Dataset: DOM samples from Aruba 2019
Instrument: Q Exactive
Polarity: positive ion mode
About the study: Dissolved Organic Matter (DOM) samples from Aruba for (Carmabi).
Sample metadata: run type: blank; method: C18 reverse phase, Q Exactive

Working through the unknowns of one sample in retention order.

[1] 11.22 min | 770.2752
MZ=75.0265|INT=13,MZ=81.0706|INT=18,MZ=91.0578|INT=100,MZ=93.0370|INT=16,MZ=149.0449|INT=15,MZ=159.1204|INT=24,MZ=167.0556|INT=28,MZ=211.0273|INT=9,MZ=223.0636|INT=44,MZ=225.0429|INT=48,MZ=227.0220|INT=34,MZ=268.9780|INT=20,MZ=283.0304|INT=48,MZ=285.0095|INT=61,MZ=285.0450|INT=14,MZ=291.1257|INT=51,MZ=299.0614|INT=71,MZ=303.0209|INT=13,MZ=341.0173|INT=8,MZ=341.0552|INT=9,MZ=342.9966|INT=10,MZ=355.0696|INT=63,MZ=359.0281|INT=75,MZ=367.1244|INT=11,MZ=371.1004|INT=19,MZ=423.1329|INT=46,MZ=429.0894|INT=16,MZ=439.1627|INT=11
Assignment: Reads as siloxane background ion.

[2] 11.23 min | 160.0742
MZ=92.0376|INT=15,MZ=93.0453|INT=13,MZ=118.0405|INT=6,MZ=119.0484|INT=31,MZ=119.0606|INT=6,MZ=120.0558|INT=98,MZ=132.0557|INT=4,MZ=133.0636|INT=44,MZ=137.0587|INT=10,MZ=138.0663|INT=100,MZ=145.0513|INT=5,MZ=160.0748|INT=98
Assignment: Mass differences fit HCN to 133.0636. Fragments with one fitting formula: 120.0558 C6H6N3+, 119.0606 C7H7N2+, 118.0405 C6H4N3+, 93.0453 C5H5N2+. Formula: undetermined. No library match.

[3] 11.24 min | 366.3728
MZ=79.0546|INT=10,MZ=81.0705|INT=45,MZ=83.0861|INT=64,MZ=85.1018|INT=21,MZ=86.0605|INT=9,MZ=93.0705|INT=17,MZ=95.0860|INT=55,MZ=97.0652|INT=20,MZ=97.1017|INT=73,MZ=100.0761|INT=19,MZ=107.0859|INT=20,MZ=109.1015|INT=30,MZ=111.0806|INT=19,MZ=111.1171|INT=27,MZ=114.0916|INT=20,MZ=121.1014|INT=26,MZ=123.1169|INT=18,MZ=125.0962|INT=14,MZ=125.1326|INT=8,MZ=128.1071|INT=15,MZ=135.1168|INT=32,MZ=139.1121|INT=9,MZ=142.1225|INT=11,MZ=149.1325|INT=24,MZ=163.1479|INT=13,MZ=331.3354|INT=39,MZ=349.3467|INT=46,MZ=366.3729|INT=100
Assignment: C24H48NO+; most likely C24H47NO as [M+H]+. No structure assigned.
Peak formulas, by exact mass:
m/z 366.3729 C24H48NO+ (precursor)
m/z 349.3467 C24H45O+ loss of NH3
m/z 163.1479 C12H19+
m/z 149.1325 C11H17+
m/z 142.1225 C8H16NO+
m/z 139.1121 C9H15O+
m/z 135.1168 C10H15+
m/z 128.1071 C7H14NO+
m/z 125.1326 C9H17+
m/z 125.0962 C8H13O+
m/z 123.1169 C9H15+
m/z 121.1014 C9H13+
m/z 114.0916 C6H12NO+
m/z 111.1171 C8H15+
m/z 111.0806 C7H11O+
m/z 109.1015 C8H13+
m/z 107.0859 C8H11+
m/z 100.0761 C5H10NO+
m/z 97.1017 C7H13+
m/z 97.0652 C6H9O+
m/z 95.0860 C7H11+
m/z 93.0705 C7H9+
m/z 86.0605 C4H8NO+
m/z 85.1018 C6H13+
m/z 83.0861 C6H11+
m/z 81.0705 C6H9+
m/z 79.0546 C6H7+

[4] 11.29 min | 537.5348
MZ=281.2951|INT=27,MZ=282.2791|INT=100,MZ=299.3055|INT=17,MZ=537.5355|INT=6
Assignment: Likely N-[2-(hexadecanoylamino)ethyl]hexadecanamide, CCCCCCCCCCCCCCCC(=O)NCCNC(=O)CCCCCCCCCCCCCCC or a close isomer (C34H68N2O2, [M+H]+).
Peak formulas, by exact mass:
m/z 537.5355 C34H69N2O2+ (precursor)
m/z 299.3055 C18H39N2O+
m/z 282.2791 C18H36NO+
m/z 281.2951 C18H37N2+
Ranked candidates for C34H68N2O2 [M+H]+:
N-[2-(hexadecanoylamino)ethyl]hexadecanamide, CCCCCCCCCCCCCCCC(=O)NCCNC(=O)CCCCCCCCCCCCCCC, p=73%
2-hexyl-N-[2-(2-hexyldecanoylamino)ethyl]decanamide, CCCCCCCCC(CCCCCC)C(=O)NCCNC(=O)C(CCCCCC)CCCCCCCC, p=4%
other, p=23%

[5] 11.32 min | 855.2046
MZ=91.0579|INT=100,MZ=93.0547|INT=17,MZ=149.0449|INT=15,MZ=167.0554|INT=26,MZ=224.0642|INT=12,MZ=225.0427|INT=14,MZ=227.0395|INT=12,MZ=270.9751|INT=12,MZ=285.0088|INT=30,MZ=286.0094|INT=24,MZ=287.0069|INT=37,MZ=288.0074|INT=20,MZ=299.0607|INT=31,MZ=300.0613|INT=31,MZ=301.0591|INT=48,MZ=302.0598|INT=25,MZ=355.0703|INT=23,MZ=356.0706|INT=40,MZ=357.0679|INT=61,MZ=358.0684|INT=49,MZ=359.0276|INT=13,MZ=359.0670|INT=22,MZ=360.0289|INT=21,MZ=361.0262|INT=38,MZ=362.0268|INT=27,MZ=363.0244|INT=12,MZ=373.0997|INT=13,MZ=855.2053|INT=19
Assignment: Fragments with one fitting formula: 149.0449 C5H9O5+, 93.0547 C3H9O3+. Formula: undetermined. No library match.

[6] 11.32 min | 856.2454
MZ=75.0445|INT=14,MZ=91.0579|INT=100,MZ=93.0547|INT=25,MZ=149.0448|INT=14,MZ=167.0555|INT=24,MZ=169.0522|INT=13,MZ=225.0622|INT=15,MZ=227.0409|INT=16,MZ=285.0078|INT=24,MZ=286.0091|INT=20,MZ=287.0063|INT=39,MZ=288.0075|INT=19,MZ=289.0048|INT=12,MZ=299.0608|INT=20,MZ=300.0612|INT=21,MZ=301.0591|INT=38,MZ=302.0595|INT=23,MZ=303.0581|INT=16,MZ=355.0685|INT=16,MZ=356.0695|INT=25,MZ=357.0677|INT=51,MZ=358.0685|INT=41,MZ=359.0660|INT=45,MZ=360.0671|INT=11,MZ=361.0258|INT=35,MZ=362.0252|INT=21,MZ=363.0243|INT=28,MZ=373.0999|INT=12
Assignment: Fragments with one fitting formula: 93.0547 C3H9O3+, 75.0445 C3H7O2+. Formula: undetermined. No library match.

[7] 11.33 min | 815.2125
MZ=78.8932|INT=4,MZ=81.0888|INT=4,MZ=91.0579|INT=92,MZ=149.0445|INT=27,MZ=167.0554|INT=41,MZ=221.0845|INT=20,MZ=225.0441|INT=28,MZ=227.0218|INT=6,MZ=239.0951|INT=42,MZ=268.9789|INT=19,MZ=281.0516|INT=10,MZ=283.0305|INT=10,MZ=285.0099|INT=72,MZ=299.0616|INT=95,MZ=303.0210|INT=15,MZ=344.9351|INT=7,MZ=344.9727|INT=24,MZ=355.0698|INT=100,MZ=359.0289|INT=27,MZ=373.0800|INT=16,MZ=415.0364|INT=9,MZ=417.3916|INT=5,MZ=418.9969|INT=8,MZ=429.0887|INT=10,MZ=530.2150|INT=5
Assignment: Reads as siloxane background ion.

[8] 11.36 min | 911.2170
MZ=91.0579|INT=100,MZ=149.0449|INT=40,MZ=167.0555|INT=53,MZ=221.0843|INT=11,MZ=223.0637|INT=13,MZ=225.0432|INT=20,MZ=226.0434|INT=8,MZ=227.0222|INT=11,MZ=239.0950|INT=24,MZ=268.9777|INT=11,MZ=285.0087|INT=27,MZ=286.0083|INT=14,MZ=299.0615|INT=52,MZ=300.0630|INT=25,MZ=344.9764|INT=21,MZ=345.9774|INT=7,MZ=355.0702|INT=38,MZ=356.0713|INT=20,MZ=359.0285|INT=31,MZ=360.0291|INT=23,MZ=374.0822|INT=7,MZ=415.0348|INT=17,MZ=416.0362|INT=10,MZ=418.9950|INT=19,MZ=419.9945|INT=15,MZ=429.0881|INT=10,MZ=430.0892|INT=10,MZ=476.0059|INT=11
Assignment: Reads as siloxane background ion.

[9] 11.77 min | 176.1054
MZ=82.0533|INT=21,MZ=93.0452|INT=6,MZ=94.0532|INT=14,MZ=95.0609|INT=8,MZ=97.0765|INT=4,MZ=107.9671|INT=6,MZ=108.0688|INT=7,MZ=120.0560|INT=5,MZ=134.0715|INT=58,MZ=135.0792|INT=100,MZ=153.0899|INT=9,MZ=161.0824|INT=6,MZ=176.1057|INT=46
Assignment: Fragments with one fitting formula: 161.0824 C8H9N4+, 134.0715 C7H8N3+. Formula: undetermined. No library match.

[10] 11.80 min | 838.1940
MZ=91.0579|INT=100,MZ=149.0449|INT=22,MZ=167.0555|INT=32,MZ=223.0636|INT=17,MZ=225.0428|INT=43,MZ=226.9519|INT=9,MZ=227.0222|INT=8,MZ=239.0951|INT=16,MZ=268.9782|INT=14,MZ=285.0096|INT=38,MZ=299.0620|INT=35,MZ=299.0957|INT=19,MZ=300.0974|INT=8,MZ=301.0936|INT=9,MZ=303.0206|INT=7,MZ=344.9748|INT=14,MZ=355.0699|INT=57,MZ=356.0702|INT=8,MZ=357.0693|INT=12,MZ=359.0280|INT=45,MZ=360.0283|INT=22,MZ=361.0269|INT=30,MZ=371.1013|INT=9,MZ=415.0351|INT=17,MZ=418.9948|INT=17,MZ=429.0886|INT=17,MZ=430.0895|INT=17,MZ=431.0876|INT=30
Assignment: Reads as siloxane background ion.

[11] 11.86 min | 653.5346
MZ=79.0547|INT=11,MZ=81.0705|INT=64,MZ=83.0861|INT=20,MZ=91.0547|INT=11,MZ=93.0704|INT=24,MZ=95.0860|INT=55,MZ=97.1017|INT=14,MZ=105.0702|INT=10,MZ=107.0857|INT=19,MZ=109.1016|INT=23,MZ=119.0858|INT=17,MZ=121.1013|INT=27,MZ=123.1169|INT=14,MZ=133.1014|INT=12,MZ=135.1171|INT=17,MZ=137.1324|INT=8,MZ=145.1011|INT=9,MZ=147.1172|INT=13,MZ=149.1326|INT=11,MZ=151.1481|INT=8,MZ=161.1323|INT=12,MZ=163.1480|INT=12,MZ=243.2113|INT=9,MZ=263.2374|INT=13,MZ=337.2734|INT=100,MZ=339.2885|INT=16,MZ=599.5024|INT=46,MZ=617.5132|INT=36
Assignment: Best ion formula, uncertain: C39H73O7+.
Peak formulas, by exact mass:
m/z 617.5132 C39H69O5+ loss of 2 H2O
m/z 337.2734 C21H37O3+
m/z 263.2374 C18H31O+
m/z 243.2113 C18H27+
m/z 163.1480 C12H19+
m/z 161.1323 C12H17+
m/z 151.1481 C11H19+
m/z 149.1326 C11H17+
m/z 147.1172 C11H15+
m/z 145.1011 C11H13+
m/z 137.1324 C10H17+
m/z 135.1171 C10H15+
m/z 133.1014 C10H13+
m/z 123.1169 C9H15+
m/z 121.1013 C9H13+
m/z 119.0858 C9H11+
m/z 109.1016 C8H13+
m/z 107.0857 C8H11+
m/z 105.0702 C8H9+
m/z 97.1017 C7H13+
m/z 95.0860 C7H11+
m/z 93.0704 C7H9+
m/z 91.0547 C7H7+
m/z 83.0861 C6H11+
m/z 81.0705 C6H9+
m/z 79.0547 C6H7+

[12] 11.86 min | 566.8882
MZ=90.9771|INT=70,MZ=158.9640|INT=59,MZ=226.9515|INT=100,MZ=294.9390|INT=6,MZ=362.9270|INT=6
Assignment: Reads as inorganic or metal-containing ion.

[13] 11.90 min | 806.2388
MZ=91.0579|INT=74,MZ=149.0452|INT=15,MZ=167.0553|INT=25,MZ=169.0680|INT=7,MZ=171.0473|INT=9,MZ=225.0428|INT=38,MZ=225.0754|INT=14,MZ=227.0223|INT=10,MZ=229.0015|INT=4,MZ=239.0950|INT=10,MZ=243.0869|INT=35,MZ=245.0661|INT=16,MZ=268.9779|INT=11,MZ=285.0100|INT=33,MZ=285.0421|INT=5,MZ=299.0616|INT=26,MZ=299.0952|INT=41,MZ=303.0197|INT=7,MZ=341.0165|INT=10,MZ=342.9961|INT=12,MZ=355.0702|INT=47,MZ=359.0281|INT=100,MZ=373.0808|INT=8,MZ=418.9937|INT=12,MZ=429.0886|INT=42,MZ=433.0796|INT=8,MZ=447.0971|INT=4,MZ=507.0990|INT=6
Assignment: Reads as siloxane background ion.

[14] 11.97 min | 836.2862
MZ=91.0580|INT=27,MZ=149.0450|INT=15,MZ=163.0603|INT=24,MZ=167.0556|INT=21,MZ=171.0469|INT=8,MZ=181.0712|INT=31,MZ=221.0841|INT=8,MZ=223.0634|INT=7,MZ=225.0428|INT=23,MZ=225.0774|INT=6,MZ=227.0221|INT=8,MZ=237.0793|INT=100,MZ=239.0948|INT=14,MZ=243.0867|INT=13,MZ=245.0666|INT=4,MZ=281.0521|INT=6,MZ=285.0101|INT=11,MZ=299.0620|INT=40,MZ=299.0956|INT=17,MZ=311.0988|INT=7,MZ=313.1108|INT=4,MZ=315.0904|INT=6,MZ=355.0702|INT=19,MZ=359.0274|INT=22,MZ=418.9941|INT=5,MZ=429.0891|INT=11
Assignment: Reads as siloxane background ion. A better scan would help confirm this.

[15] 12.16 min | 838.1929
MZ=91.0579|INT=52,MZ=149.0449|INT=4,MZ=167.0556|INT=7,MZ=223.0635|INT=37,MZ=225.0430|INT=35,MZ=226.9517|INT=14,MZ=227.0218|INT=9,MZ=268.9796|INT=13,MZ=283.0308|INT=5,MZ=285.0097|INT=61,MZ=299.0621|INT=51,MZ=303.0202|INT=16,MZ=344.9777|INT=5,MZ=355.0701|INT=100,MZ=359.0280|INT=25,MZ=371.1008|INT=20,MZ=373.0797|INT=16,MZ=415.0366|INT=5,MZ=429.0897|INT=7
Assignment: Reads as siloxane background ion.

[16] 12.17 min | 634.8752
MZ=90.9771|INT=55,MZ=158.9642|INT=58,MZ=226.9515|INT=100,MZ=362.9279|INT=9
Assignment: Reads as inorganic or metal-containing ion.

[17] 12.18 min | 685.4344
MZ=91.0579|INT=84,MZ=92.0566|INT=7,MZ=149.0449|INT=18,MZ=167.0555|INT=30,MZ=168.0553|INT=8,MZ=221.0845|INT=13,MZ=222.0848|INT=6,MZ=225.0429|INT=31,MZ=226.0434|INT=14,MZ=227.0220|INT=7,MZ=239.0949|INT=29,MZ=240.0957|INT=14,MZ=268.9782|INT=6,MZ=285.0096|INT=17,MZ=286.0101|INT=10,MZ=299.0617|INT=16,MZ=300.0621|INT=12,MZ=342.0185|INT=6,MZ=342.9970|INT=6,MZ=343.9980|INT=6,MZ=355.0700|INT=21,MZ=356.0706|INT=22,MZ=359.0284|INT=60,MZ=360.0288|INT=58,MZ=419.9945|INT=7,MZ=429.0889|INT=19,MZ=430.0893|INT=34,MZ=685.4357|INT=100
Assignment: The ion is C42H63NaO4P+. This ion alone may not settle the call.

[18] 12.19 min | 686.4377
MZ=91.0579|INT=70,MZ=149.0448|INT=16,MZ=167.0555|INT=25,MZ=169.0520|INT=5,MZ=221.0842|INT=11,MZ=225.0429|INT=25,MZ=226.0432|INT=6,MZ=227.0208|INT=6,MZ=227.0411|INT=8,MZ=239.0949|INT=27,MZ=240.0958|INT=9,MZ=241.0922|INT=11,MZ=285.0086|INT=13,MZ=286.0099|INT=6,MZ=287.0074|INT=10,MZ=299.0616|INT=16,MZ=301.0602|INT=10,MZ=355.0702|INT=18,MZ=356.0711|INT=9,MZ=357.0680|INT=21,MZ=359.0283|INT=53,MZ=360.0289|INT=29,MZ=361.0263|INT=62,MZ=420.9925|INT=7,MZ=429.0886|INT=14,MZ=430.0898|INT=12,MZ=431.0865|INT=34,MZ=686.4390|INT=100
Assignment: Fragments with one fitting formula: 149.0448 C5H9O5+. Formula: undetermined. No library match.

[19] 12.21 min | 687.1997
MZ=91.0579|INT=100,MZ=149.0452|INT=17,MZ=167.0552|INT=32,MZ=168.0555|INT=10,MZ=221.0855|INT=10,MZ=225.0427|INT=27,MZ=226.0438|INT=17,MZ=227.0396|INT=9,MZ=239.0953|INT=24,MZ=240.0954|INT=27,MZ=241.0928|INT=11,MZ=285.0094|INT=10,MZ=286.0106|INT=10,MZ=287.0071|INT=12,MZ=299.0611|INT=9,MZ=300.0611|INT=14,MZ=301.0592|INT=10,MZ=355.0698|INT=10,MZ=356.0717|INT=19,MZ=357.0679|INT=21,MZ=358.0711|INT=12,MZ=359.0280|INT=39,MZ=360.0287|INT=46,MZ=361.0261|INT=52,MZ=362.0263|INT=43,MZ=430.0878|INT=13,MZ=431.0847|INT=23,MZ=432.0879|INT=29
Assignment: Fragments with one fitting formula: 168.0555 C10H6N3+. Formula: undetermined. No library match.
